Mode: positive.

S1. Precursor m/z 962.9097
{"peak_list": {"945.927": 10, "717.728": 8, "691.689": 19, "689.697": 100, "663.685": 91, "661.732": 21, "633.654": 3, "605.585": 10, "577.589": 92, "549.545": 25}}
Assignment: Ion formula probably C61H120NO6+. Retention 1872 s.

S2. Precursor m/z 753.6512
{"peak_list": {"753.653": [84, "precursor"], "386.312": 14, "385.308": [100, "C24H42NaO2+"], "369.352": [12, "C27H45+"], "175.148": 2, "161.133": [5, "C12H17+"], "149.133": 3, "147.117": [6, "C11H15+"], "135.117": 3, "109.101": 3}}
Assignment: Tentatively the lipid CE 24:3 (C51H86O2, [M+Na]+). Estimated probability 0.61. Retention 1824 s.

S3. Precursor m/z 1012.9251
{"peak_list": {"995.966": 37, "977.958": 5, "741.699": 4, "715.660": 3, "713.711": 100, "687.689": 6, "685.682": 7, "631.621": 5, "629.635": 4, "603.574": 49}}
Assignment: Ion formula probably C65H122NO6+. Retention 1806 s.

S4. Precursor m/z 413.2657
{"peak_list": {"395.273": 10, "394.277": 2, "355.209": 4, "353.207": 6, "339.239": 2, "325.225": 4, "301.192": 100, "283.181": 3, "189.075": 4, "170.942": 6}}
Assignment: Likely formula C24H38O4 ([M+Na]+, ion C24H38NaO4+). This scan alone may not settle the call. Estimated probability 0.71. Retention 1912 s.
Structure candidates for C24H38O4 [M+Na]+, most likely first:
  Diisooctyl phthalate, CC(C)CCCCCOC(=O)c1ccccc1C(=O)OCCCCCC(C)C 0.07
  Dioctyl Phthalate, CCCCCCCCOC(=O)c1ccccc1C(=O)OCCCCCCCC 0.07
  something else 0.86

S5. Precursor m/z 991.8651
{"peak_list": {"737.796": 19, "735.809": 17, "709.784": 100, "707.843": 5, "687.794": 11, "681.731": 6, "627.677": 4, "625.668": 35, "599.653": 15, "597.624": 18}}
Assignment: The ion is C63H116NaO6+. This scan alone may not settle the call. Retention 1811 s.

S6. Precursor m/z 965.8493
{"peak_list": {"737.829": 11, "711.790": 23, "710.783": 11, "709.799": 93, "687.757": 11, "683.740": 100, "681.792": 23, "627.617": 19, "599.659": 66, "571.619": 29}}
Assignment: The ion is C61H114NaO6+. This scan alone may not settle the call. Retention 1812 s.

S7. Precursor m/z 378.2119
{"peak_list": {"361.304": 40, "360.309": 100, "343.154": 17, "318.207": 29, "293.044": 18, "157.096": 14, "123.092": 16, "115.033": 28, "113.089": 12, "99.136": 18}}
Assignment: Fragments with one fitting formula: 123.092 C7H11N2+. Retention 1982 s.

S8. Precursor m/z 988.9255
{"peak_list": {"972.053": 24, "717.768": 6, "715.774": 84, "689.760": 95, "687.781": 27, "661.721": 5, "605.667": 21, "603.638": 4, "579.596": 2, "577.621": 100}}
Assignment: Ion formula probably C63H122NO6+. Retention 1859 s.

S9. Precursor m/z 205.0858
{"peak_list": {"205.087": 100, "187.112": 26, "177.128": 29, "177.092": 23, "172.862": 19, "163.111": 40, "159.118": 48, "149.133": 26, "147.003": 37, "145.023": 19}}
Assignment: Ion formula probably C12H13O3+. This scan alone may not settle the call. Retention 1899 s.

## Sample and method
Sample origin: Homo sapiens
MS platform: LTQ Orbitrap Velos
Time: 72 h
Method: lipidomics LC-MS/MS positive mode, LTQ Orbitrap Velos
Treatment: Ebola virus infection
Material: hepatocarcinoma cell line cells
Extract: chloroform/methanol lipid phase (MPLEx)
Project: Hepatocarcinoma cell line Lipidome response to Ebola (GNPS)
